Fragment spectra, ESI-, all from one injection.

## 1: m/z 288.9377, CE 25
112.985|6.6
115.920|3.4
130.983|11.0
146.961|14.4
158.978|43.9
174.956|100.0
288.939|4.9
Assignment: Reads as inorganic or metal-containing ion. RT = 23.7 min

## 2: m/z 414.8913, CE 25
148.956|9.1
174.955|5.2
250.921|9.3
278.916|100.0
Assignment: Reads as inorganic or metal-containing ion. RT = 23.7 min

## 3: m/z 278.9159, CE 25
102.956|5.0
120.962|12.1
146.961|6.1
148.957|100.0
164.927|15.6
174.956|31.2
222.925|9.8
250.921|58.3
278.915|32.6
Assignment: Reads as inorganic or metal-containing ion. RT = 23.7 min

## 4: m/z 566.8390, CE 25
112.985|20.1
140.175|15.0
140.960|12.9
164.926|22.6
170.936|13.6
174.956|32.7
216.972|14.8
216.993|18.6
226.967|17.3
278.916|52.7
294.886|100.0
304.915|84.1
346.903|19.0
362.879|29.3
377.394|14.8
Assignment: Reads as inorganic or metal-containing ion. RT = 23.7 min

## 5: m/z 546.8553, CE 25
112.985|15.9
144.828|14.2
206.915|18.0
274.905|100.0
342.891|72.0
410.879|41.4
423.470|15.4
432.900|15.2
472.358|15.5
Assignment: Reads as inorganic or metal-containing ion. RT = 23.7 min

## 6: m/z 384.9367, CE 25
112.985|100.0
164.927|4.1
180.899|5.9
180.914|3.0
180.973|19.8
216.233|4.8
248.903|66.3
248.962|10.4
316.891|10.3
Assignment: Reads as inorganic or metal-containing ion. RT = 23.7 min

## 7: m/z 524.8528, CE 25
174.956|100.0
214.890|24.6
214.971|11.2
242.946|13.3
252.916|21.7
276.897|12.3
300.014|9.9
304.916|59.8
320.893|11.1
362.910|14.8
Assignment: Reads as inorganic or metal-containing ion. RT = 23.7 min

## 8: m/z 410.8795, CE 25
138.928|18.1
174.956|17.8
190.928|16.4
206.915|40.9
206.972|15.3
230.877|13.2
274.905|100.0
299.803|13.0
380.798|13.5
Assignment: Reads as inorganic or metal-containing ion. RT = 23.7 min

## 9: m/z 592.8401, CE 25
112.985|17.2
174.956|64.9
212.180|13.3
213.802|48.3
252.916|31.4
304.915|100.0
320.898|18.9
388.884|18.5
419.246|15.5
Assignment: Reads as inorganic or metal-containing ion. RT = 23.7 min

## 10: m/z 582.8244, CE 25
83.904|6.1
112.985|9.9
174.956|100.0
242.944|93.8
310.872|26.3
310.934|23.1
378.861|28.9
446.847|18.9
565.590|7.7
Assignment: Reads as inorganic or metal-containing ion. The spectrum may be mixed. RT = 23.7 min

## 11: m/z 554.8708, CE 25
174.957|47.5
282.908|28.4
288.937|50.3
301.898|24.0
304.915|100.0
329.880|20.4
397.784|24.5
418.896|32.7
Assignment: Reads as inorganic or metal-containing ion. RT = 23.7 min

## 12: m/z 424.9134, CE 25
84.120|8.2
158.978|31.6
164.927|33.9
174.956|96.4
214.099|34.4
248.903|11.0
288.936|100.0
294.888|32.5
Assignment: Reads as inorganic or metal-containing ion. RT = 23.7 min

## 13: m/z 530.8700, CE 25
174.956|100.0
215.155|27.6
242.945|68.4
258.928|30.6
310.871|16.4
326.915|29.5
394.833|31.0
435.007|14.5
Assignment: Reads as inorganic or metal-containing ion. RT = 23.8 min

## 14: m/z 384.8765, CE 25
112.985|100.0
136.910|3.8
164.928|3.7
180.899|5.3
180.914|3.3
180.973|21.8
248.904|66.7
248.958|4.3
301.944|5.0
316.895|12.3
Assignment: Reads as inorganic or metal-containing ion. The spectrum may be mixed. RT = 23.8 min

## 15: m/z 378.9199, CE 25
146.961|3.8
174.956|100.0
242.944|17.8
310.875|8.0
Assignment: Reads as inorganic or metal-containing ion. RT = 23.8 min

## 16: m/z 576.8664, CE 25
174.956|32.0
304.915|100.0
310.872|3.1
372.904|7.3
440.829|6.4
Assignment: Reads as inorganic or metal-containing ion. RT = 23.8 min

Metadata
Organism: Homo sapiens
Instrument: ABI Sciex 6600 TripleTOF
Study design: Untargeted metabolomics of wild-type and circLARP2-deficient (CRISPR knockout) PLC hepatocellular carcinoma cells. The study asks how loss of this circular RNA changes cellular metabolism and lipid content.
Sample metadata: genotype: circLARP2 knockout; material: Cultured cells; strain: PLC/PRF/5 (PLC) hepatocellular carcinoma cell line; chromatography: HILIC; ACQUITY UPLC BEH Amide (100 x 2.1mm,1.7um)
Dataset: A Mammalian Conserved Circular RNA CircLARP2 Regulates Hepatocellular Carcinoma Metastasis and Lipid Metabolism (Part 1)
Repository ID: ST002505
